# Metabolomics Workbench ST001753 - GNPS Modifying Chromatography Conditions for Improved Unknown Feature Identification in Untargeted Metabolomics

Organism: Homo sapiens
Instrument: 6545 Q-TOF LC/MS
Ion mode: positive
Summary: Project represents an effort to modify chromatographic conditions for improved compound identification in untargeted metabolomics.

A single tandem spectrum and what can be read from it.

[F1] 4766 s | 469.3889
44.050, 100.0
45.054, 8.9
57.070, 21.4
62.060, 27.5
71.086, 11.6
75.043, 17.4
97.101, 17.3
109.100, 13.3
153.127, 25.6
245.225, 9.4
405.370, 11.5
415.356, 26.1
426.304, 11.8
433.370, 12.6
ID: Precursor loses 3 H2O to 415.356, CH2O2 + H2O to 405.370. By mass alone: 97.101 C7H13+, 75.043 C3H7O2+, 71.086 C5H11+, 62.060 C2H8NO+, 57.070 C4H9+, 44.050 C2H6N+.
